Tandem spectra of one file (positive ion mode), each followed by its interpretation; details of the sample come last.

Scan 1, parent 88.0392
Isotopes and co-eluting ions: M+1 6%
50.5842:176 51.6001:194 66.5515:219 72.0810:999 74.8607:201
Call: Best ion formula, uncertain: C3H6NO2+. This scan alone may not settle the call. Much of the strong signal is not assigned to this ion. It comes off at 294 s. CE 53.

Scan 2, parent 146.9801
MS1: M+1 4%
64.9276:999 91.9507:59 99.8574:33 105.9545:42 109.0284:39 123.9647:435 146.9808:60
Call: Reads as inorganic or metal-containing ion. Confidence 0.80. It comes off at 293 s. CE 53.

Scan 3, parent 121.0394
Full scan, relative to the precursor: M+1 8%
56.0388:111 65.0951:134 66.0341:417[C4H4N+ (C2HNO lost)] 93.0450:879[C5H5N2+ (CO lost)] 102.0913:131 105.8792:129 121.0401:999[precursor]
Call: Likely formula C6H4N2O ([M+H]+, ion C6H5N2O+). Confidence 0.81. It comes off at 290 s. CE 53.

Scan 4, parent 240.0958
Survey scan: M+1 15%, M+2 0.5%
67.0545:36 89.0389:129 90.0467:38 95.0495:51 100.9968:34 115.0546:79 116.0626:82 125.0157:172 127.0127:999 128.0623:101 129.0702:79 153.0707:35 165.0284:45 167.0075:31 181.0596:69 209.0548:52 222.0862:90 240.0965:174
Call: Composition C13H17ClNO+; not identified further. The selected precursor is its M+2 isotope peak. It comes off at 290 s. CE 53.

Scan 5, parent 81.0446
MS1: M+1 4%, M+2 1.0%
53.9980:132 54.0343:999[C3H4N+ (HCN lost)] 54.6803:44 56.4545:43 81.0450:401[precursor]
Call: Likely formula C4H4N2 ([M+H]+, ion C4H5N2+). Confidence 0.88. It comes off at 300 s. CE 53.
Possible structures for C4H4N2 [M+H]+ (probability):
  Pyrimidine, c1cncnc1 (0.29)
  Pyridazine, c1ccnnc1 (0.07)
  Pyrazine, c1cnccn1 (0.07)
  something else (0.57)

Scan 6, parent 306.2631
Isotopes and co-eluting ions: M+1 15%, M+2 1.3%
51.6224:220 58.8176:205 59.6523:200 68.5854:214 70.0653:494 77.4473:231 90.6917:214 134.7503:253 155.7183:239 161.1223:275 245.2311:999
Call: Composition C16H36NO4+; not identified further. This scan alone may not settle the call. Much of the strong signal is not assigned to this ion. It comes off at 290 s. CE 53.

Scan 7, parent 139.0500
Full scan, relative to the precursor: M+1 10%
66.0340:227[C4H4N+ (C2H3NO2 lost)] 71.0492:121[C4H7O+ (C2N2O lost)] 74.9153:125 85.0592:117 93.0451:999[C5H5N2+ (CH2O2 lost)] 95.0608:211[C5H7N2+ (CO2 lost)] 121.0401:838[C6H5N2O+ (H2O lost)] 139.0506:766[precursor]
Call: Tentatively Urocanic acid, O=C(O)C=Cc1cnc[nH]1 (C6H6N2O2, [M+H]+). Confidence 0.61. It comes off at 303 s. CE 53.
Possible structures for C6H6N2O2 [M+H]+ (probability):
  Urocanic acid, O=C(O)C=Cc1cnc[nH]1 (0.61)
  something else (0.39)

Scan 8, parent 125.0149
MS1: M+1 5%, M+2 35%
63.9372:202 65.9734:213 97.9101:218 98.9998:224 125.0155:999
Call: Composition C7H6Cl+; not identified further. Possibly formed in the source. It comes off at 284 s. CE 53.

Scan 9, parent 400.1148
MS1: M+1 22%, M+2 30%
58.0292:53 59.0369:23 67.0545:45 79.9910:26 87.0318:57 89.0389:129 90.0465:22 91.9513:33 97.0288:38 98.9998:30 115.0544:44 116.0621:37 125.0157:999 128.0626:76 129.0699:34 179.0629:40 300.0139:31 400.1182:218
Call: Tentative formulas, best first: C18H23ClNO7+ (score 0.70, explains 88%); C17H23NO8P+ (score 0.29, explains 88%). Under C18H23ClNO7+: fragment formulas: 179.0629 C11H12Cl+, 125.0157 C7H6Cl+, 115.0544 C9H7+, 89.0389 C7H5+, 67.0545 C5H7+, 58.0292 C2H4NO+. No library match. It comes off at 290 s. CE 53.

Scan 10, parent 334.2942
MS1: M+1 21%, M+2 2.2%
56.0497:114[C3H6N+] 57.0703:109[C4H9+] 58.0656:195[C3H8N+] 70.0656:380[C4H8N+] 72.0813:91[C4H10N+] 79.0543:137[C6H7+] 88.0761:479[C4H10NO+] 91.0546:186[C7H7+] 105.0703:237[C8H9+] 116.0713:141[C5H10NO2+] 119.0859:136[C9H11+] 203.1444:195 219.1751:879 228.2325:127[C14H30NO+] 242.2487:253[C15H32NO+ (C3H8O3 lost)] 262.1230:94 286.2745:111[C17H36NO2+ (CH4O2 lost)] 334.2966:999[precursor]
Call: Best ion formula, uncertain: C18H40NO4+. The call may need more than this one scan. Confidence 0.68. It comes off at 293 s. CE 53.
Possible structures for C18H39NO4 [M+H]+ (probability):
  2-[2-[decyl-[2-(2-hydroxyethoxy)ethyl]amino]ethoxy]ethanol, CCCCCCCCCCN(CCOCCO)CCOCCO (0.44)
  something else (0.56)

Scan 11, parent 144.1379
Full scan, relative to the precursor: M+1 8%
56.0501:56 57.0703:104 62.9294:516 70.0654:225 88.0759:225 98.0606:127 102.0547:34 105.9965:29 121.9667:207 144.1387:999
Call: Likely formula C8H17NO ([M+H]+, ion C8H18NO+). It comes off at 296 s. CE 53.

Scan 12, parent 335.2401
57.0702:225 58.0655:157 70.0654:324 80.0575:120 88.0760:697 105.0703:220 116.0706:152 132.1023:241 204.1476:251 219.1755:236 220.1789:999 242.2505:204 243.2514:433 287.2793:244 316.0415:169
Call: Best ion formula, uncertain: C20H32NO3+. The selected precursor is its M+1 isotope peak. The spectrum may be mixed. It comes off at 300 s. CE 53.

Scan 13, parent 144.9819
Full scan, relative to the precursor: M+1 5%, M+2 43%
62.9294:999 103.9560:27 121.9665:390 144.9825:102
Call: Reads as inorganic or metal-containing ion. Confidence 0.80. It comes off at 300 s. CE 53.

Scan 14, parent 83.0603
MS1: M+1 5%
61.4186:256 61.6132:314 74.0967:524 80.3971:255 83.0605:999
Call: Best ion formula, uncertain: C4H7N2+. This scan alone may not settle the call. Much of the strong signal is not assigned to this ion. It comes off at 296 s. CE 53.

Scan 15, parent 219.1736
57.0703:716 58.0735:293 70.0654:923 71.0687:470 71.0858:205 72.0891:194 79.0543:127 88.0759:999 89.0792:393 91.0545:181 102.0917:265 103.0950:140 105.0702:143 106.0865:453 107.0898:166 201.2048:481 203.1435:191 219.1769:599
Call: No formula scored well. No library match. The spectrum may be mixed. It comes off at 297 s. CE 53.

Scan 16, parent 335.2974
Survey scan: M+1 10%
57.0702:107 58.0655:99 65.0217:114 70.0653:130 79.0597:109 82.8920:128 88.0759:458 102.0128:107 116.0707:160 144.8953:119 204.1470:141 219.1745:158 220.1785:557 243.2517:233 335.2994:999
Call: No formula scored well. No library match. It comes off at 297 s. CE 53.

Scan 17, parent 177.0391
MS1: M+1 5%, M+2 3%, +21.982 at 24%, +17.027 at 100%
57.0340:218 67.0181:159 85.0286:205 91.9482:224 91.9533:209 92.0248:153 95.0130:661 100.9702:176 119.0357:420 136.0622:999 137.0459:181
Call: Likely formula C6H8O6 ([M+H]+, ion C6H9O6+). Much of the strong signal is not assigned to this ion. It comes off at 300 s. CE 53.

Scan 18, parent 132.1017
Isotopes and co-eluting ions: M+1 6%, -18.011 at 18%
85.6703:170 86.0965:999[C5H12N+ (CH2O2 lost)] 100.0325:197 107.2536:195
Call: Likely formula C6H13NO2 ([M+H]+, ion C6H14NO2+). Likely class: Carboxylic acids and derivatives. This scan alone may not settle the call. Confidence 0.75. It comes off at 291 s. CE 53.
Possible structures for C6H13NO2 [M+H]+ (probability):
  Isoleucine, CCC(C)C(N)C(=O)O (0.25)
  Leucine, CC(C)CC(N)C(=O)O (0.05)
  something else (0.70)

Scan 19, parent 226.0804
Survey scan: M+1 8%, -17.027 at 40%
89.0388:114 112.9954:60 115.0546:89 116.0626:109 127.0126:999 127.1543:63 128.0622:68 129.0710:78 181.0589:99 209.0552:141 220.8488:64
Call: Composition C12H15ClNO+; not identified further. The selected precursor is its M+2 isotope peak. It comes off at 287 s. CE 53.

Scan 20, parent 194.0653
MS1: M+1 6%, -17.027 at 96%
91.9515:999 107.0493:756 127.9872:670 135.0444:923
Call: Best ion formula, uncertain: C6H12NO6+. Much of the strong signal is not assigned to this ion. It comes off at 297 s. CE 53.

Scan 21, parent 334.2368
56.0499:184[C3H6N+] 57.0703:180[C4H9+] 58.0656:154[C3H8N+] 70.0654:348[C4H8N+] 71.0859:110[C5H11+] 74.0608:95[C3H8NO+] 88.0760:661[C4H10NO+] 91.0546:182[C7H7+] 93.0702:105[C7H9+] 105.0703:159[C8H9+] 116.0712:91[C5H10NO2+] 117.0705:79[C9H9+] 119.0859:170[C9H11+] 132.1021:115[C6H14NO2+] 203.1443:164[C14H19O+] 219.1747:999[C15H23O+] 242.2486:339 286.2758:154
Call: Likely formula C20H31NO3 ([M+H]+, ion C20H32NO3+). Confidence 0.82. The spectrum may be mixed. It comes off at 293 s. CE 53.
Possible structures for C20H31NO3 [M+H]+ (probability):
  CC(C)(C)c1cc(CN2CCCC2C(=O)O)cc(C(C)(C)C)c1O (in silico) (0.19)
  something else (0.81)

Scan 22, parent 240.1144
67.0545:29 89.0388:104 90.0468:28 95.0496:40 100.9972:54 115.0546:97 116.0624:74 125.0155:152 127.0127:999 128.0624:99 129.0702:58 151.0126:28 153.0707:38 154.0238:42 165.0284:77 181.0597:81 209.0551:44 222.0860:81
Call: No formula scored well. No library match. The spectrum may be mixed. It comes off at 287 s. CE 53.

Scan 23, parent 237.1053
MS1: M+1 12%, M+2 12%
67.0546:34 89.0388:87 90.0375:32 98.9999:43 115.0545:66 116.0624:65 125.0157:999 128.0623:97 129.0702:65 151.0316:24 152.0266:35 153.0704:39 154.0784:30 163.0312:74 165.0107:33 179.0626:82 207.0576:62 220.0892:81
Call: Composition C12H17N2OS+; not identified further. This scan alone may not settle the call. It comes off at 286 s. CE 53.

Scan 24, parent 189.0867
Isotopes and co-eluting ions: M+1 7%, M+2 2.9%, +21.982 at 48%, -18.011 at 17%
56.0500:127[C3H6N+] 83.8701:37 84.0447:999[C4H6NO+] 91.9516:40 120.9501:44 125.0453:44 130.0504:469[C5H8NO3+ (C2H5NO lost)] 153.0699:65 160.1037:39
Call: Tentatively Aceglutamide, CC(=O)NC(CCC(N)=O)C(=O)O (C7H12N2O4, [M+H]+). Likely class: Carboxylic acids and derivatives. Confidence 0.67. It comes off at 303 s. CE 53.
Possible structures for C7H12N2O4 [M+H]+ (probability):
  Aceglutamide, CC(=O)NC(CCC(N)=O)C(=O)O (0.67)
  something else (0.33)

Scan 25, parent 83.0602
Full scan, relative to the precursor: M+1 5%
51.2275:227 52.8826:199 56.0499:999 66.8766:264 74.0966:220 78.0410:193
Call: Likely formula C4H6N2 ([M+H]+, ion C4H7N2+). Much of the strong signal is not assigned to this ion. It comes off at 300 s. CE 53.

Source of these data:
Species: Rattus norvegicus
Mass spectrometer: Thermo Q Exactive Orbitrap
Sample metadata: time: 3 weeks treatment; material: serum; treatment: vehicle (saline); health: chronic social isolation (depression model); chromatography: HILIC; SeQuant ZIC-HILIC (150 x 2.1mm,5um); group: Chronic social isolation
Study: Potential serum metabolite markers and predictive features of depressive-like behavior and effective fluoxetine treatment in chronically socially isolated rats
